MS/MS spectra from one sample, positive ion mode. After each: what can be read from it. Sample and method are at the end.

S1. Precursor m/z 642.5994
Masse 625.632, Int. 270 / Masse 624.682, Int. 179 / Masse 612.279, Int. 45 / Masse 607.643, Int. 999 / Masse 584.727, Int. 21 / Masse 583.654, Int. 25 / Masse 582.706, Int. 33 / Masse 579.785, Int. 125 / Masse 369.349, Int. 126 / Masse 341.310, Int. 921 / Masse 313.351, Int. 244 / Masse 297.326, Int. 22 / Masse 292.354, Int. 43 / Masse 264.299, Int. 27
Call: Ion formula C39H80NO5+; adduct and structure open. Eluted at 65.2 min.

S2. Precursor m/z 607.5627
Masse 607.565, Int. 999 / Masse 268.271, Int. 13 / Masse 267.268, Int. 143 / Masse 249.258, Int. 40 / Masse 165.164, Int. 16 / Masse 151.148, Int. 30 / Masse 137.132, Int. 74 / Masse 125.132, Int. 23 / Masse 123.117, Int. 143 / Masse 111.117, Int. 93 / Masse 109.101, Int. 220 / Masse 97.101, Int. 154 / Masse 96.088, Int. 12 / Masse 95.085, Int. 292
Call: Ion formula C39H75O4+; adduct and structure open. Likely class: Glycerolipids. (p = 1.00). Eluted at 65.2 min.

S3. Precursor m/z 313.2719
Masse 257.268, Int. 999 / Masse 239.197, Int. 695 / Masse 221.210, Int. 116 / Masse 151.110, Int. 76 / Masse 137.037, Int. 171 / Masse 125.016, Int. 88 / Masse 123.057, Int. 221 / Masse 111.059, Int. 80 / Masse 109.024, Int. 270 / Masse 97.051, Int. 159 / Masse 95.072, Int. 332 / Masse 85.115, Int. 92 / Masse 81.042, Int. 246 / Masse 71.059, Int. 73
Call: Tentative composition C19H37O3+. A better scan would help confirm this. Much of the strong signal is not assigned to this ion. Eluted at 65.3 min.

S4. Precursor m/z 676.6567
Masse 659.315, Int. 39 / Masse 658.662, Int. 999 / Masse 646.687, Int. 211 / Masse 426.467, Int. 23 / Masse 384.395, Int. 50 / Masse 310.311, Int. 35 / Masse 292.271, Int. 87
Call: Tentative composition C44H86NO3+. Much of the strong signal is not assigned to this ion. Eluted at 64.5 min.

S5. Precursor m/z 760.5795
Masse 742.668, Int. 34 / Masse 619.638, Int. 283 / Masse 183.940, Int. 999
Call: Tentative composition C42H83NO8P+. (p = 0.71). Eluted at 64.2 min.

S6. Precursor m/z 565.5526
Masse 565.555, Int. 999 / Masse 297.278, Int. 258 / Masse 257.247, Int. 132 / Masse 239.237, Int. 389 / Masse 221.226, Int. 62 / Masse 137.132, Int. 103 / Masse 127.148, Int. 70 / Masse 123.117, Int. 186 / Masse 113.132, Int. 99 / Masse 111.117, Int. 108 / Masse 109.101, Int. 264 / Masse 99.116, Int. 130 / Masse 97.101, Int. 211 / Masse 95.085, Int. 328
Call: Tentative composition C37H73O3+. This ion alone may not settle the call. (p = 0.61). Eluted at 65.2 min.

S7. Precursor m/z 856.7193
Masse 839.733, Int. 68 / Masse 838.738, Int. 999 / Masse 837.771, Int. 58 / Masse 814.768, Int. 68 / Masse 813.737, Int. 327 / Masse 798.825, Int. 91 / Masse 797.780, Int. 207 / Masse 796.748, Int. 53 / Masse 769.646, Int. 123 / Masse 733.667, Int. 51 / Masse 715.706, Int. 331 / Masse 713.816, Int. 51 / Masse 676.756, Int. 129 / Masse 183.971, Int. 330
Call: Tentative composition C50H98NO9+. A better scan would help confirm this. Much of the strong signal is not assigned to this ion. Eluted at 64.5 min.

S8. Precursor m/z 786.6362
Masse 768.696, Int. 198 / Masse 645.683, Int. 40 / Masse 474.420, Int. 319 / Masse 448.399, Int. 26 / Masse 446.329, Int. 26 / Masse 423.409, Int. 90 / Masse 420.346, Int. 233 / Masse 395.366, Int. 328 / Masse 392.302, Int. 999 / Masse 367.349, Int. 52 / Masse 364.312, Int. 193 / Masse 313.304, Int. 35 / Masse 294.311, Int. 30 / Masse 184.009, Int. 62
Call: Ion formula C45H89NO7P+; adduct and structure open. A better scan would help confirm this. Eluted at 64.9 min.

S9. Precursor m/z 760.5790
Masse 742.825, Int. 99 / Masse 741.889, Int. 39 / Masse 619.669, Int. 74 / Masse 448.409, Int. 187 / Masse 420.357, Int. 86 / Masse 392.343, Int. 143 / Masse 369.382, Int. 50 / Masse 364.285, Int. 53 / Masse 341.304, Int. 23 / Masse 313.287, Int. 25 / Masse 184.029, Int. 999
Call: Tentative composition C42H83NO8P+. A better scan would help confirm this. Eluted at 65.4 min.

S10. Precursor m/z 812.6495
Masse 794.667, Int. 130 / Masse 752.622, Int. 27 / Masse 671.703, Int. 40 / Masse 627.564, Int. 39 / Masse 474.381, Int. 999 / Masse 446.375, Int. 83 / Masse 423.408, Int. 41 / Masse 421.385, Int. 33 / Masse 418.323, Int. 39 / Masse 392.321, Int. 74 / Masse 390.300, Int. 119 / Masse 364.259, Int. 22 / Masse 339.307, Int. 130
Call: Ion C47H91NO7P+, likely [M+H]+ of C47H90NO7P; structure open. Likely class: Glycerophospholipids. A better scan would help confirm this. (p = 0.92). Eluted at 65.0 min.

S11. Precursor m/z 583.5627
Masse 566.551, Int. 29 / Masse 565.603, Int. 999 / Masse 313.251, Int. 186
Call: Tentative composition C37H75O4+. A better scan would help confirm this. Much of the strong signal is not assigned to this ion. Eluted at 65.3 min.

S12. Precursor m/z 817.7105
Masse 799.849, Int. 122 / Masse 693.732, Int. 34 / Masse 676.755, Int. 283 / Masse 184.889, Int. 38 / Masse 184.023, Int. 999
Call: Tentative composition C47H98N2O6P+. A better scan would help confirm this. Eluted at 65.1 min.

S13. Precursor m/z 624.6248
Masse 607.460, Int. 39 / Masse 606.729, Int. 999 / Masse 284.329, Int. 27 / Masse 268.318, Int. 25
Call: Ion formula C40H82NO3+; adduct and structure open. A better scan would help confirm this. Much of the strong signal is not assigned to this ion. Eluted at 64.6 min.

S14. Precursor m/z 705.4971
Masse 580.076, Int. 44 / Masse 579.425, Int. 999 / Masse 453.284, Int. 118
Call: Tentative composition C45H70O4P+. A better scan would help confirm this. Much of the strong signal is not assigned to this ion. Eluted at 64.8 min.

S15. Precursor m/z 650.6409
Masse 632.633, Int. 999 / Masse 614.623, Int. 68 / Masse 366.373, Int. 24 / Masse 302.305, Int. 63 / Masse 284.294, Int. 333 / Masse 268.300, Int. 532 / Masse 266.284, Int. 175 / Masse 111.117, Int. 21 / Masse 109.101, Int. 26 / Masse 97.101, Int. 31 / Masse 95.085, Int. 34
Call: Mass differences fit H2O to 632.633. Tentatively the lipid Cer 42:1;O2 (C42H83NO3, [M+H]+). (p = 0.66). Eluted at 64.5 min.

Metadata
Source: Homo sapiens
Instrument: LTQ Orbitrap Velos
Sample metadata: treatment: icMERS-CoV infection; material: Calu-3 2B4 cells; method: lipidomics, positive mode; time: 0 hours
Study: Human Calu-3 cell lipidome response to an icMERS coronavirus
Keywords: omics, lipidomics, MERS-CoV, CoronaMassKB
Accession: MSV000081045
